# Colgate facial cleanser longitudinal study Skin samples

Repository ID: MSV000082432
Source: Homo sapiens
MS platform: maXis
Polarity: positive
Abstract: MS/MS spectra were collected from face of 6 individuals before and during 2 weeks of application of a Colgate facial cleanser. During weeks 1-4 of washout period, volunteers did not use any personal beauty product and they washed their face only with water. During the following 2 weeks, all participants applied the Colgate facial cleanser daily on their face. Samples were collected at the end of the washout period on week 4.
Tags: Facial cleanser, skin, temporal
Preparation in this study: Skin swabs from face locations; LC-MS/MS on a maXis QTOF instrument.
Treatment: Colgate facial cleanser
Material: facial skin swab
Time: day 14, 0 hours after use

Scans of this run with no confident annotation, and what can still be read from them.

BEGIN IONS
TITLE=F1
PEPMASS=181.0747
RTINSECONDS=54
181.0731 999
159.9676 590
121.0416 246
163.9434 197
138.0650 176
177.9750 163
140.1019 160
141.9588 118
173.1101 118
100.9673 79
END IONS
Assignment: Likely inorganic or metal-containing ion. A better scan would help confirm this. Estimated probability 0.73.

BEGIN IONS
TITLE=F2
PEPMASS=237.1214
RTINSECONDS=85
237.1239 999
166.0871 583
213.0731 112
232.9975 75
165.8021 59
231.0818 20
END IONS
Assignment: [M+H]+ of C12H16N2O3; a weak lead is Ala-phe, CC(N)C(=O)NC(Cc1ccccc1)C(=O)O or something close to it. A better scan would help confirm this. Estimated probability 0.70.
Peak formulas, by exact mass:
166.0871 C9H12NO2+
237.1239 C12H17N2O3+ precursor
Ranked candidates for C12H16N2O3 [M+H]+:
Ala-phe, CC(N)C(=O)NC(Cc1ccccc1)C(=O)O 34%
beta-Ala-Phe, NCCC(=O)NC(Cc1ccccc1)C(=O)O 4%
other 62%

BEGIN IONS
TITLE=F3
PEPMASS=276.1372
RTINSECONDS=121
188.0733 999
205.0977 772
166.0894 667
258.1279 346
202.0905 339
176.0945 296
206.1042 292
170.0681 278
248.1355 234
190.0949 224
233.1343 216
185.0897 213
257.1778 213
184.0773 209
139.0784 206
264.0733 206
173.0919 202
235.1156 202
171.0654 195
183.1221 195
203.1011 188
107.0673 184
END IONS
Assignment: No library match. Formula candidates: C11H22N3O3S+, score 0.11; C12H23NO4P+, score 0.11. Precursor loses H2O to 258.1279.

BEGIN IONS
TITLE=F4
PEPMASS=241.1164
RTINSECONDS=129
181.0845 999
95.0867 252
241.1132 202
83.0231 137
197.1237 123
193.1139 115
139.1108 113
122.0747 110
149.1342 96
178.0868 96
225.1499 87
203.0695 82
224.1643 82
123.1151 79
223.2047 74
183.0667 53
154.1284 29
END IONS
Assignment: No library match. Formula candidates: C11H17N2O4+, score 0.14. Precursor loses CH4S to 193.1139. By mass alone: 83.0231 C3H3N2O+.

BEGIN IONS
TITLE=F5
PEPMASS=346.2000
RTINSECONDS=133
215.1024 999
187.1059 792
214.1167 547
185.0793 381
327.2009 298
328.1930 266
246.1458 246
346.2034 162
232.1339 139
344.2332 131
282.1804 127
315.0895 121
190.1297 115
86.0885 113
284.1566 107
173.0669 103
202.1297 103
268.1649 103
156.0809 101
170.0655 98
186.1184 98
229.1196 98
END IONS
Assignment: Tentative composition C20H28NO4+. Much of the strong signal is not assigned to this ion.

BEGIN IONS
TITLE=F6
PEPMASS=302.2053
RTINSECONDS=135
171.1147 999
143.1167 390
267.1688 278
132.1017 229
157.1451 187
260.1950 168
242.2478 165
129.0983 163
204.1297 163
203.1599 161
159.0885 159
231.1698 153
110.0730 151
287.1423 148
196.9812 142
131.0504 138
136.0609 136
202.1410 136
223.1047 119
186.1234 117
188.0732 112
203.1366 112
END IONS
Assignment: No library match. Formula: undetermined. Precursor loses H2O + NH3 to 267.1688, C2H2O to 260.1950.

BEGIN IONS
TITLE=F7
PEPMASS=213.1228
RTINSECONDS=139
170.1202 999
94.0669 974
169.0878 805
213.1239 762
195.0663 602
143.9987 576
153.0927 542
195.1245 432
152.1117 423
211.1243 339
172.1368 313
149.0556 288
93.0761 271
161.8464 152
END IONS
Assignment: Tentative composition C10H17N2O3+. The call may need more than this one scan. Much of the strong signal is not assigned to this ion.

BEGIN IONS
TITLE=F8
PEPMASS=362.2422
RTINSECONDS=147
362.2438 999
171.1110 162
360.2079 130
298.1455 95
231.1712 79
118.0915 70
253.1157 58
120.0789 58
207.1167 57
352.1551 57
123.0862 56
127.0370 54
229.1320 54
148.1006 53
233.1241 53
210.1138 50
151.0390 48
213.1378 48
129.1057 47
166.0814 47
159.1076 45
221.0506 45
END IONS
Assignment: Tentative composition C18H33N3NaO3+. Another ion of the same compound would help confirm this.

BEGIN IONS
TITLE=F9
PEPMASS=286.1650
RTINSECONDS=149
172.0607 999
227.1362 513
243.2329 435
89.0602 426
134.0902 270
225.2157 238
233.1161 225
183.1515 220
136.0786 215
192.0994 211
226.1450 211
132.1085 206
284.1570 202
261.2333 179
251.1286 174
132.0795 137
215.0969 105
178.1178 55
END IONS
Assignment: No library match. Formula: undetermined. Precursor loses H2O + NH3 to 251.1286, C2H4O2 to 226.1450. By mass alone: 89.0602 C4H9O2+. Commonly read as 89.0602 (polyethylene glycol unit), though other structures fit.

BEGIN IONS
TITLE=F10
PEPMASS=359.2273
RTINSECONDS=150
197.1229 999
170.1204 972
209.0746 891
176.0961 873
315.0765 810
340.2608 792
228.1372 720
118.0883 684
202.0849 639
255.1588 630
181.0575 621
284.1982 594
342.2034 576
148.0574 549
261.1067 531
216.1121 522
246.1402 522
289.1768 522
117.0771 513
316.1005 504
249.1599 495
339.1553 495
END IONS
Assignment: Tentative composition C16H31N4O5+. The call may need more than this one scan.

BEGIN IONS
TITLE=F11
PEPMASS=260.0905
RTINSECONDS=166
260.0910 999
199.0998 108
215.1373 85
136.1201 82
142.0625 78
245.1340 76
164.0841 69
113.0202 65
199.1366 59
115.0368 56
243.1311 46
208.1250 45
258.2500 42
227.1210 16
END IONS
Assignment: Tentative composition C12H15NNaO4+. A better scan would help confirm this.

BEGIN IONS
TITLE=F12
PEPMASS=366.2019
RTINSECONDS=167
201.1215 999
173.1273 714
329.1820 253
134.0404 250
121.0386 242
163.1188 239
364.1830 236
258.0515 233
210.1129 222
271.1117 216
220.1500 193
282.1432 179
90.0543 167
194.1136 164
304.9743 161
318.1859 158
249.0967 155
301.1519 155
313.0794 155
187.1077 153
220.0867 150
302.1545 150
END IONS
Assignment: Tentative composition C18H28N3O5+. Estimated probability 0.73.
Peak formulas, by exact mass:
90.0543 C3H8NO2+
121.0386 C6H5N2O+
173.1273 C8H17N2O2+
187.1077 C8H15N2O3+
194.1136 C6H16N3O4+
201.1215 C9H17N2O3+
210.1129 C11H16NO3+
282.1432 C13H20N3O4+
301.1519 C17H21N2O3+
Ranked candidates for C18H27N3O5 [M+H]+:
Ser-Leu-Phe, CC(C)CC(NC(=O)C(N)CO)C(=O)NC(Cc1ccccc1)C(=O)O 15%
Leu-Ser-Phe, CC(C)CC(N)C(=O)NC(CO)C(=O)NC(Cc1ccccc1)C(=O)O 11%
Ser-Ile-Phe, CCC(C)C(NC(=O)C(N)CO)C(=O)NC(Cc1ccccc1)C(=O)O 8%
Thr-Val-Phe, CC(C)C(NC(=O)C(N)C(C)O)C(=O)NC(Cc1ccccc1)C(=O)O 5%
other 61%

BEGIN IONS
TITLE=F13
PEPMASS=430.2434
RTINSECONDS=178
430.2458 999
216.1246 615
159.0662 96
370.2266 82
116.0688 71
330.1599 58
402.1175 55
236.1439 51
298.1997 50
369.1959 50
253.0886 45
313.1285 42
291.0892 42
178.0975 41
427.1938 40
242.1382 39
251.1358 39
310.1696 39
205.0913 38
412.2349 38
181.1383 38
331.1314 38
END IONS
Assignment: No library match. Formula: undetermined.

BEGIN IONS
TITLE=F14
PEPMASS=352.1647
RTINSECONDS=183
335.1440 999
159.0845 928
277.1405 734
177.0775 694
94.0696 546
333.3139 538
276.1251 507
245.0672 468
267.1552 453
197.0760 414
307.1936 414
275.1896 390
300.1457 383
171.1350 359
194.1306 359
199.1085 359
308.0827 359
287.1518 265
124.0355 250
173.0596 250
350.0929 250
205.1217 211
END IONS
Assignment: Tentative composition C20H22N3O3+.

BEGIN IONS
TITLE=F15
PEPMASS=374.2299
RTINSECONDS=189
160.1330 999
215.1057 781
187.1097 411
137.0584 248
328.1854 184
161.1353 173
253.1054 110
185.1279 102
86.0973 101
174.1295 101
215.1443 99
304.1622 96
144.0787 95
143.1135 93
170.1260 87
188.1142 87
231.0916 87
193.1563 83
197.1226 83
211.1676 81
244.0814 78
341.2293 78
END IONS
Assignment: Tentative composition C17H32N3O6+. A better scan would help confirm this. Estimated probability 0.77.
Peak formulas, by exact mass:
86.0973 C5H12N+
160.1330 C8H18NO2+
185.1279 C9H17N2O2+
215.1057 C14H15O2+
215.1443 C15H19O+
244.0814 C10H14NO6+
328.1854 C15H26N3O5+

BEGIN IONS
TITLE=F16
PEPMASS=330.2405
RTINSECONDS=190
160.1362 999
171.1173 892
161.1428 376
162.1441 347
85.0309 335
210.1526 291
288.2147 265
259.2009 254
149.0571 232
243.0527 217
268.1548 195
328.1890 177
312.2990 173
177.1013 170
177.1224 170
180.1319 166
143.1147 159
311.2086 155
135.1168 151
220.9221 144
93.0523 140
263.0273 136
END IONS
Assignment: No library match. Formula: undetermined. By mass alone: 171.1173 C13H15+, 135.1168 C10H15+.

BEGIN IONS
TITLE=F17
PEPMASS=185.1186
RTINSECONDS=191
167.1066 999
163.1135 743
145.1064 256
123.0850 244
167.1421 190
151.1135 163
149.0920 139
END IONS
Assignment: Tentative composition C10H17O3+. A better scan would help confirm this.

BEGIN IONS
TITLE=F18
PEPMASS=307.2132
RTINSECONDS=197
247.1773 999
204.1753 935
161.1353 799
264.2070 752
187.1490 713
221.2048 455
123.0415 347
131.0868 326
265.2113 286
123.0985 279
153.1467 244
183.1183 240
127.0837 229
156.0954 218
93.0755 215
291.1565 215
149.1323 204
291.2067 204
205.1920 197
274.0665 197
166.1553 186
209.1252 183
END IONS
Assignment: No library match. Formula: undetermined. Precursor loses HNCO to 264.2070. By mass alone: 149.1323 C11H17+.

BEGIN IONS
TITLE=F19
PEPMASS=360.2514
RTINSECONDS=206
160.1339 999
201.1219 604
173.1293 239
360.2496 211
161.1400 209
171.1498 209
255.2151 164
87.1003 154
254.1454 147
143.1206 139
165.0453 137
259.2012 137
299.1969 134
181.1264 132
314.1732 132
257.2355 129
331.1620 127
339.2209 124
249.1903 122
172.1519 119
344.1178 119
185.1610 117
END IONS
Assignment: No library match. Formula: undetermined. By mass alone: 171.1498 C9H19N2O+, 160.1339 C8H18NO2+.

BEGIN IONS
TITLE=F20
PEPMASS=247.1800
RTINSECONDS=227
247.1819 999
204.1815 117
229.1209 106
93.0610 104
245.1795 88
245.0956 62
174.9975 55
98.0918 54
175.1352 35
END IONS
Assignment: Tentative composition C15H23N2O+.

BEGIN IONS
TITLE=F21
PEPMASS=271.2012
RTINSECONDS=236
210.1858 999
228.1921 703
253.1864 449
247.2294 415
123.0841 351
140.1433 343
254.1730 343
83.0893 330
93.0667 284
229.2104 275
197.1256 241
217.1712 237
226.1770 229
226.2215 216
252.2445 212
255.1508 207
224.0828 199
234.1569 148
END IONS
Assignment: Tentative composition C14H27N2O3+. Much of the strong signal is not assigned to this ion.

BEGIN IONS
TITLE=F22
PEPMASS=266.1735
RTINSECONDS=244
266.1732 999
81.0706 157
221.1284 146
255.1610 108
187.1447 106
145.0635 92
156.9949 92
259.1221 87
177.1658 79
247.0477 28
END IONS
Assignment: Tentative composition C15H24NO3+. A better scan would help confirm this.
